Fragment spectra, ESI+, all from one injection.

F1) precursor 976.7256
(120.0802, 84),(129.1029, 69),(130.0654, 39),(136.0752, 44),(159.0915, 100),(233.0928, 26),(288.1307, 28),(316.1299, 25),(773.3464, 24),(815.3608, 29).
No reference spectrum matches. Formula: undetermined. Fragments with one fitting formula: 130.0654 C9H8N+. RT 5.6 min.

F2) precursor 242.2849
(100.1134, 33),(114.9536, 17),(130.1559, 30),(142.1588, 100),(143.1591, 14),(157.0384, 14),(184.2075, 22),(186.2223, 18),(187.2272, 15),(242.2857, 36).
[M]+ of C16H36N; best candidate, uncertain: Tetrabutylammonium, CCCC[N+](CCCC)(CCCC)CCCC. Much of the strong signal is not assigned to this ion. RT 1.9 min.

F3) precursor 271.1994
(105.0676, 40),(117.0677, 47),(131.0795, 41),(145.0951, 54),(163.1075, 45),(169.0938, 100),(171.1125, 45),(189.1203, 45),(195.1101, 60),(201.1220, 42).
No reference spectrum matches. Formula: undetermined. RT 2.7 min.

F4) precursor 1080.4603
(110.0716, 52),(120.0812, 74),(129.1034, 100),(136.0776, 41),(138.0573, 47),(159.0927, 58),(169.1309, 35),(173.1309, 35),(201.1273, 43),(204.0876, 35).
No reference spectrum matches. Formula: undetermined. RT 1.8 min.

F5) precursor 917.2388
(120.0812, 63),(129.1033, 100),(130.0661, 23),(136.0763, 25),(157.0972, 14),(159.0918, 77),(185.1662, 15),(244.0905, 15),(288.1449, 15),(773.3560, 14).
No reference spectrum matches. Formula: undetermined. Fragments with one fitting formula: 136.0763 C8H10NO+. RT 5.6 min.

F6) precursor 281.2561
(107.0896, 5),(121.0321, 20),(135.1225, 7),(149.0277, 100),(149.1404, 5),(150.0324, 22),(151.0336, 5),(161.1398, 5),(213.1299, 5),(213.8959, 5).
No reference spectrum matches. Formula: undetermined. Fragments with one fitting formula: 149.1404 C5H17N4O+. RT 2.6 min.

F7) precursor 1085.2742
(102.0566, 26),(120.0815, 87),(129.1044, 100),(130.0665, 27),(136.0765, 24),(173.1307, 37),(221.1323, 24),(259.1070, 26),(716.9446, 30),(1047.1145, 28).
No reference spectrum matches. Formula: undetermined. Fragments with one fitting formula: 136.0765 C8H10NO+. RT 1.8 min.

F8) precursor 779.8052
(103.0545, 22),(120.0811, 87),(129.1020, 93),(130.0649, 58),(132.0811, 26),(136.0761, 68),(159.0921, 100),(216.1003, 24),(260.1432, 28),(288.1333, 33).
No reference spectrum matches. Formula: undetermined. Fragments with one fitting formula: 136.0761 C8H10NO+, 132.0811 C9H10N+, 130.0649 C9H8N+, 103.0545 C8H7+. RT 5.6 min.

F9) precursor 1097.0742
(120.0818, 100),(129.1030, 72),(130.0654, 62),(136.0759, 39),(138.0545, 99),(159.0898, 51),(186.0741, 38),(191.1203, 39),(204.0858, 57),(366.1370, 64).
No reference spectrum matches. Formula: undetermined. Fragments with one fitting formula: 130.0654 C9H8N+. RT 1.9 min.

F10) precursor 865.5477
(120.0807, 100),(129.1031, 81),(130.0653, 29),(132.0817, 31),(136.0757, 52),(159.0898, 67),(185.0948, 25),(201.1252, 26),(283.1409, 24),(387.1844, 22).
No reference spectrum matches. Formula: undetermined. Fragments with one fitting formula: 130.0653 C9H8N+. RT 1.9 min.

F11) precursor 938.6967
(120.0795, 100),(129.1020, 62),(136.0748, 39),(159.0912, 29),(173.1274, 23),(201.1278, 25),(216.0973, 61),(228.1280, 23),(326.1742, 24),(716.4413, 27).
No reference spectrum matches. Formula: undetermined. RT 1.9 min.

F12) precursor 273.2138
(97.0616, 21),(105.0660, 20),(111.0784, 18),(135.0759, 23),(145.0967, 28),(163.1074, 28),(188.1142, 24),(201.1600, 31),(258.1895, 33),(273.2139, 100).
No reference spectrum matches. Formula: undetermined. RT 2.8 min.

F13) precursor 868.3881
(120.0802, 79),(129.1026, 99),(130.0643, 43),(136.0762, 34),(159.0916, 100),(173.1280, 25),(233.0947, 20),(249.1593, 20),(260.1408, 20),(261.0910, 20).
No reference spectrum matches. Formula: undetermined. Fragments with one fitting formula: 136.0762 C8H10NO+. RT 5.6 min.

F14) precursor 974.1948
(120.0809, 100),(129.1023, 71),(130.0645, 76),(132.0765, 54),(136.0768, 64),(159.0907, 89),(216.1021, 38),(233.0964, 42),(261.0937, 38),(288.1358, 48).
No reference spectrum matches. Formula: undetermined. Fragments with one fitting formula: 130.0645 C9H8N+. RT 5.6 min.

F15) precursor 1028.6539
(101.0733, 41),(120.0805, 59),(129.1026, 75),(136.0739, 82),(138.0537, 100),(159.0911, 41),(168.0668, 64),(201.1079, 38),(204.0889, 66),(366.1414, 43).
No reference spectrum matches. Formula: undetermined. RT 1.9 min.

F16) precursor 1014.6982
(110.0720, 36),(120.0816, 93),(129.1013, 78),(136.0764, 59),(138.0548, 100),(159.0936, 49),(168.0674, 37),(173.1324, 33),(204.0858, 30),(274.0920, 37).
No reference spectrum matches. Formula: undetermined. Fragments with one fitting formula: 173.1324 C13H17+, 136.0764 C8H10NO+. RT 1.9 min.

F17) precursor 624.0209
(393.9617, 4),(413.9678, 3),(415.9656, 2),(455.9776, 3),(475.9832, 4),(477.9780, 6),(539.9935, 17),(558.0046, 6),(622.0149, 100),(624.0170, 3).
Likely inorganic or metal-containing ion. Estimated probability 0.80. RT 2.8 min.

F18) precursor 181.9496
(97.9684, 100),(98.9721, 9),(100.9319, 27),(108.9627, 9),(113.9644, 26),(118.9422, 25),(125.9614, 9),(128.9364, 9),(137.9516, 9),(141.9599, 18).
Likely inorganic or metal-containing ion. Estimated probability 0.80. RT 4.9 min.

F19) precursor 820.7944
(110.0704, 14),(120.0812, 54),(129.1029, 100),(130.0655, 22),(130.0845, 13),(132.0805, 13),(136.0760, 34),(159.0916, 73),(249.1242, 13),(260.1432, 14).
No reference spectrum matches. Formula: undetermined. Fragments with one fitting formula: 132.0805 C9H10N+, 130.0655 C9H8N+. RT 5.6 min.

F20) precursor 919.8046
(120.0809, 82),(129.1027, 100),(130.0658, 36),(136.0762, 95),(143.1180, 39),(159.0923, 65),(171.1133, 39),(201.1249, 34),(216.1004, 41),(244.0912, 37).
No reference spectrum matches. Formula: undetermined. Fragments with one fitting formula: 136.0762 C8H10NO+, 130.0658 C9H8N+. RT 1.9 min.

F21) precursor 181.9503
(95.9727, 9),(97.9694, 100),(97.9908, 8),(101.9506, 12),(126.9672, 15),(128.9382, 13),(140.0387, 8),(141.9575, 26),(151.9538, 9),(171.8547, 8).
Likely inorganic or metal-containing ion. A better scan would help confirm this. Estimated probability 0.78. RT 4.2 min.

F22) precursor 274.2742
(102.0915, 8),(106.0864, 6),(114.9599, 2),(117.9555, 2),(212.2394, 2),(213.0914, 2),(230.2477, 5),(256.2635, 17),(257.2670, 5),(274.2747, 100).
Tentative composition C16H36NO2+. Estimated probability 0.85. RT 2.0 min.
Peak assignments: 102.0915 C5H12NO+ (loss of C11H24O); 106.0864 C4H12NO2+ (loss of C12H24); 230.2477 C14H32NO+ (loss of C2H4O); 256.2635 C16H34NO+ (loss of H2O); 274.2747 C16H36NO2+ (precursor)
Possible structures (probability): 0.22 Palmitic acid, CCCCCCCCCCCCCCCC(=O)O as [M+NH4]+; 0.04 Lauryldiethanolamine, CCCCCCCCCCCCN(CCO)CCO as [M+H]+; 0.74 other

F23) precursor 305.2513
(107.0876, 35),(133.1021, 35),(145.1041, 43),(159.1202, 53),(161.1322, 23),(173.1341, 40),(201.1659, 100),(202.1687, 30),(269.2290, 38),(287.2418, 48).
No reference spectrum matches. Formula: undetermined. Neutral losses: H2O to 287.2418, 2 H2O to 269.2290. RT 2.6 min.

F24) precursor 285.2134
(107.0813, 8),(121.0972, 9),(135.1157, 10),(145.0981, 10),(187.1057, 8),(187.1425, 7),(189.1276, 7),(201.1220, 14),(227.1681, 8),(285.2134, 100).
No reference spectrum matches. Formula: undetermined. RT 2.7 min.

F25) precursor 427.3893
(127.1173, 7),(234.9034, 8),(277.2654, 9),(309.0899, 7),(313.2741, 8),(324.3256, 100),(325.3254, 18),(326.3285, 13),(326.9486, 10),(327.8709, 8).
Tentative composition C25H51N2O3+. Estimated probability 0.57. RT 2.4 min.
Peak assignments: 313.2741 C19H37O3+ (loss of C6H14N2); 324.3256 C21H42NO+ (loss of C4H9NO2)
Possible structures for C25H50N2O3 [M+H]+ (probability): 0.38 carboxymethyl-dimethyl-[3-(octadecanoylamino)propyl]azanium, CCCCCCCCCCCCCCCCCC(=O)NCCC[N+](C)(C)CC(=O)[O-]; 0.04 CC(C)CCCCCCCCCCCCCCC(=O)NCCC[N+](C)(C)CC(=O)[O-]; 0.58 other

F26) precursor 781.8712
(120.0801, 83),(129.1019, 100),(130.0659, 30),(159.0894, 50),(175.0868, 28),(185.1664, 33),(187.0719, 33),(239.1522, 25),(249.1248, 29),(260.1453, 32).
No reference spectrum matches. Formula: undetermined. Fragments with one fitting formula: 130.0659 C9H8N+. RT 2.1 min.

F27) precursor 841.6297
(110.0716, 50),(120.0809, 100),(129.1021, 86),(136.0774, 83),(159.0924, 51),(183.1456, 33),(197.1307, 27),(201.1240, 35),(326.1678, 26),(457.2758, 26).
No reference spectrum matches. Formula: undetermined. RT 1.8 min.

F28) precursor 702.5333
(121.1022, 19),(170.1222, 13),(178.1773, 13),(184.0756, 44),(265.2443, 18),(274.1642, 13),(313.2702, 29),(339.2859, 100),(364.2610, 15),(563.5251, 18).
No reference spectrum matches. Formula: undetermined. Fragments with one fitting formula: 121.1022 C9H13+. RT 3.0 min.

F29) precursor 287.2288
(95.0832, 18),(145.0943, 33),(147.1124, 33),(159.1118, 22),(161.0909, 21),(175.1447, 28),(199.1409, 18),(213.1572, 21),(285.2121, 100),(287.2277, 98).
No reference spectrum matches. Formula: undetermined. RT 2.8 min.

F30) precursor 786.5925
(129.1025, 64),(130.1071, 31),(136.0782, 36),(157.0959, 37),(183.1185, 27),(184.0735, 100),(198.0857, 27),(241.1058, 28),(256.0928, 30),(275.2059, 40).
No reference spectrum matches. Formula: undetermined. RT 3.9 min.

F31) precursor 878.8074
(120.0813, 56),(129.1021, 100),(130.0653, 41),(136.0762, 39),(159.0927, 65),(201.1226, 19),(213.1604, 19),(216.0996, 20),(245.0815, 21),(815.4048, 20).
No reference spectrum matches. Formula: undetermined. Fragments with one fitting formula: 136.0762 C8H10NO+, 130.0653 C9H8N+. RT 5.6 min.

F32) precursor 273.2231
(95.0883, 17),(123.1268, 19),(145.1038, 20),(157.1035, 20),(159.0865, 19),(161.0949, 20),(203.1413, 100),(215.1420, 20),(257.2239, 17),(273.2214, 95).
Tentative composition C19H29O+. A better scan would help confirm this. Much of the strong signal is not assigned to this ion. RT 2.7 min.

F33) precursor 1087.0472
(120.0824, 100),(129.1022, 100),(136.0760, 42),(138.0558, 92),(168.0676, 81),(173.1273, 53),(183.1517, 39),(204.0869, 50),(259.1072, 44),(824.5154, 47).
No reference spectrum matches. Formula: undetermined. Fragments with one fitting formula: 138.0558 C7H8NO2+. RT 1.9 min.

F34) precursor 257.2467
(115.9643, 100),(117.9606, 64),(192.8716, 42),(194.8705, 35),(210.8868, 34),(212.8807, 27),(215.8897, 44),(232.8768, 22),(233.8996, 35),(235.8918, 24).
Tentative composition C16H33O2+. Much of the strong signal is not assigned to this ion. RT 3.4 min.

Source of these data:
Instrument: maXis
Run type: blank
Method: aqueous extract, maXis
Title: Human dataset
